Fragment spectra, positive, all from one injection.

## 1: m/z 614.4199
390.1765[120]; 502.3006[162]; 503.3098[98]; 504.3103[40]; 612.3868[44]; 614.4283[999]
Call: Tentative formulas, best first: C33H61NO7P+ 0.12. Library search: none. Retention time: 6.5 min.

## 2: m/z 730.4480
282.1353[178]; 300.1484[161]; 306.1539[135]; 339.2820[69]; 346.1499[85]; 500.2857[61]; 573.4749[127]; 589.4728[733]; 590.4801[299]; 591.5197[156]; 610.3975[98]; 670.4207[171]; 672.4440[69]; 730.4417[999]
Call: Losses from the precursor: C2H4O2 to 670.4207. Tentative formulas, best first: C41H65NO8P+ 0.19. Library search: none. Retention time: 5.6 min.

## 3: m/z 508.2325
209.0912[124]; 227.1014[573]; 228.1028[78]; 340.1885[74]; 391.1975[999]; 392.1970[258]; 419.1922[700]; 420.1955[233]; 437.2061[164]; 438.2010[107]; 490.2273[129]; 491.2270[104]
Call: Tentative formulas, best first: C29H34NO7+ 0.18. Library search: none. Retention time: 0.7 min.

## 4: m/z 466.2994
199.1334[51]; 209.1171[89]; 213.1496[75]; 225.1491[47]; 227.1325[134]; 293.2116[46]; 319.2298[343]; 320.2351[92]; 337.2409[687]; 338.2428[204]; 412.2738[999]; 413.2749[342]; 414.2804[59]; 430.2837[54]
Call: Tentative formulas, best first: C22H44NO9+ 0.13; C22H45NO7P+ 0.08. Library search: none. Retention time: 1.4 min.

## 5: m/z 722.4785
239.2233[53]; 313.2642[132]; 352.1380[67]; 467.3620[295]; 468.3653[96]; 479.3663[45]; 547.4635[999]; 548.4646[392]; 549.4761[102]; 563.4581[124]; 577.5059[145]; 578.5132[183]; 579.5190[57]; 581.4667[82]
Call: Tentative formulas, best first: C40H69NO8P+ 0.26. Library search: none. Retention time: 5.4 min.

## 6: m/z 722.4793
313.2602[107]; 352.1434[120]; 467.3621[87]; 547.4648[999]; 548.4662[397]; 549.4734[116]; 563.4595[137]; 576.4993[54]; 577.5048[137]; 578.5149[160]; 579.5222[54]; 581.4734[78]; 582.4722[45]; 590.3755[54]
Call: Tentative formulas, best first: C40H69NO8P+ 0.22. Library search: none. Retention time: 5.3 min.

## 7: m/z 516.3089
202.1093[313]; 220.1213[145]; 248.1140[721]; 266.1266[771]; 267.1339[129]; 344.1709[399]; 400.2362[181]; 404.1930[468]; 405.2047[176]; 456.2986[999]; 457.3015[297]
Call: Tentative formulas, best first: C26H47NO7P+ 0.23. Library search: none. Retention time: 4.8 min.

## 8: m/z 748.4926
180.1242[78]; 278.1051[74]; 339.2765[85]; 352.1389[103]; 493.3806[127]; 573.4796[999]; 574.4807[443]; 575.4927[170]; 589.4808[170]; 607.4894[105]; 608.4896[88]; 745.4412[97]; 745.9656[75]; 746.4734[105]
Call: Tentative formulas, best first: C42H71NO8P+ 0.24. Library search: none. Retention time: 5.4 min.

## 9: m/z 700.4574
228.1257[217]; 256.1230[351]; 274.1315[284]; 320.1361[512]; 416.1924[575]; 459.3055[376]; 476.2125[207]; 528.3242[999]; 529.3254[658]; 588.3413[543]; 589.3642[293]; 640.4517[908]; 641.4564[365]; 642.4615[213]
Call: Tentative formulas, best first: C37H67NO9P+ 0.13. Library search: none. Retention time: 6.5 min.

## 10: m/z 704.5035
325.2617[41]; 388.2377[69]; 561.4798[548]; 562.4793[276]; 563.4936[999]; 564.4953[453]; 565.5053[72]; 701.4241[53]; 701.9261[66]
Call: Tentative formulas, best first: C41H71NO6P+ 0.10. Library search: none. Retention time: 3.8 min.

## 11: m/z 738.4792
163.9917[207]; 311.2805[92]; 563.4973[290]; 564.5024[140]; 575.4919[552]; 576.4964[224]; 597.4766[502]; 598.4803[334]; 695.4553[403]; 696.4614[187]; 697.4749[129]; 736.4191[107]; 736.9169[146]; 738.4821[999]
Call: Tentative formulas, best first: C40H68NO11+ 0.22. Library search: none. Retention time: 4.8 min.

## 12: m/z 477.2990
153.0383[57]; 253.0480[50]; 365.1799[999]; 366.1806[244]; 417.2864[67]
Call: Tentative formulas, best first: C26H41N2O6+ 0.11. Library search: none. Retention time: 5.6 min.

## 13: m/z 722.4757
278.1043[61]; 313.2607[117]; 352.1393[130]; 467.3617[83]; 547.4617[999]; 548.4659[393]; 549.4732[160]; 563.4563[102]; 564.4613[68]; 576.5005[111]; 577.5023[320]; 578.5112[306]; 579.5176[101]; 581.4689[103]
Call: Tentative formulas, best first: C40H69NO8P+ 0.31. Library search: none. Retention time: 5.2 min.

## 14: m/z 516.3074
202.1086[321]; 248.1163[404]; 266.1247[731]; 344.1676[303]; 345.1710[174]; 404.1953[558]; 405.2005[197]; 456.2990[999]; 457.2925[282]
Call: Tentative formulas, best first: C24H48NNaO7P+ 0.14. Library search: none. Retention time: 4.7 min.

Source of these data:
Organism: Pseudomonas fluorescens
Mass spectrometer: micrOTOF-Q II
Study design: Extracts from many Pseudomonas fluorescens isolates from wheat were profiled by mass spectrometry to survey specialized metabolites. The runs are individual isolates with no experimental intervention.
Sample: material: bacterial culture extract; method: micrOTOF-Q II
Data set: 370 UK Pseudomonas
MassIVE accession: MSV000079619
